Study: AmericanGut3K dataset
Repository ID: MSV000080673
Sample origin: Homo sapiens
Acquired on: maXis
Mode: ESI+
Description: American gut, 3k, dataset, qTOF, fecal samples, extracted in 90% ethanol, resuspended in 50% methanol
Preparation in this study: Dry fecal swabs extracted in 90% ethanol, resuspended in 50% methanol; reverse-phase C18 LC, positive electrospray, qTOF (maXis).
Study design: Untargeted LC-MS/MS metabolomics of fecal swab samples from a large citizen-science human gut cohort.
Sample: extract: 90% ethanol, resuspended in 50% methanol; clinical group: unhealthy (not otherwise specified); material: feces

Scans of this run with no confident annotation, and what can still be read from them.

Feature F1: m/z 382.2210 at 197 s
strong (>30%): 89.0588 [C4H9O2+] 133.0851 [C6H13O3+] 143.0818
medium (5-30%): 83.0481 [C5H7O+] 87.0429 [C4H7O2+] 99.0430 [C5H7O2+] 111.0429 [C6H7O2+] 122.0643 131.0676 144.0787 155.0687 160.0411 166.0898 173.0804 [C8H13O4+] 175.0954 [C8H15O4+] 177.1118 [C8H17O4+] 188.1050 197.1133 219.1194 241.0312 241.1372 263.1472 [C12H23O6+]
Call: Best ion formula, uncertain: C20H32NO6+. This scan alone may not settle the call.

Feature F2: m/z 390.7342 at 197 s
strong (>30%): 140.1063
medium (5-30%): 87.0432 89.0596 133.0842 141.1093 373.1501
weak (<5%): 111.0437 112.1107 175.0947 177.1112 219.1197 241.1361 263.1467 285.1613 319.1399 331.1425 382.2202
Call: Small ions: 89.0596 C4H9O2+, 87.0432 C4H7O2+.

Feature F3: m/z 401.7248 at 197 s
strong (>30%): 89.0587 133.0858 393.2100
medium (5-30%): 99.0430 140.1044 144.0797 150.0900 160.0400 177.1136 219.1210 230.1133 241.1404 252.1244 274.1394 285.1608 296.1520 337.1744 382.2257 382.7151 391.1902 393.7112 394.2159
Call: Small ions: 144.0797 C10H10N+, 89.0587 C4H9O2+.

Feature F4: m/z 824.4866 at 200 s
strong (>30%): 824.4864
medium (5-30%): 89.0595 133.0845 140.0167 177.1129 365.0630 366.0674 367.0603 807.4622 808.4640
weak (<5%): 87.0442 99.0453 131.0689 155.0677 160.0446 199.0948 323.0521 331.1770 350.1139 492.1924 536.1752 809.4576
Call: Precursor loses NH3 to 807.4622. Small ions: 89.0595 C4H9O2+, 87.0442 C4H7O2+.

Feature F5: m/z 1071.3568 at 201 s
strong (>30%): 143.0811 [C6H11N2O2+] 350.1164 394.1068 492.1908 536.1810
medium (5-30%): 160.0419 [C6H10NO2S+] 174.0579 [C7H12NO2S+] 218.0922 304.1118 333.0890 351.1190 352.1153 377.1454 395.1105 493.1931 537.1823 538.1841 1027.3678 [C45H59N10O14S2+ loss of CO2] 1067.5834 1068.5920 1071.3527 [precursor]
weak (<5%): 274.1161
Call: Best ion formula, uncertain: C46H59N10O16S2+.

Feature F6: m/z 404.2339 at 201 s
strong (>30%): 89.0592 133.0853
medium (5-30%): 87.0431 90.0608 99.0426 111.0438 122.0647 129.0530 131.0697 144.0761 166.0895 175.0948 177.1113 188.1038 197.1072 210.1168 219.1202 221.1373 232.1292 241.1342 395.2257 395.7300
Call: Small ions: 144.0761 C5H10N3O2+, 89.0592 C4H9O2+, 87.0431 C4H7O2+.

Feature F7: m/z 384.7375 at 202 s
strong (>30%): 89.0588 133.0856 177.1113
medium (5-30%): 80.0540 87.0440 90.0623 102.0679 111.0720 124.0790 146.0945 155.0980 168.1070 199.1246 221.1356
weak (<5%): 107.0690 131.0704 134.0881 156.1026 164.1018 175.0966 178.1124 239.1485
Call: Small ions: 89.0588 C4H9O2+, 87.0440 C4H7O2+.

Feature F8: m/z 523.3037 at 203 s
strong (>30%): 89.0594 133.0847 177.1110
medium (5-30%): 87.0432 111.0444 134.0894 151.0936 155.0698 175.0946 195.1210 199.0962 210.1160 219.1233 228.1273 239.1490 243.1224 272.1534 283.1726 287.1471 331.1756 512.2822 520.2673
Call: Small ions: 111.0444 C6H7O2+, 89.0594 C4H9O2+, 87.0432 C4H7O2+.
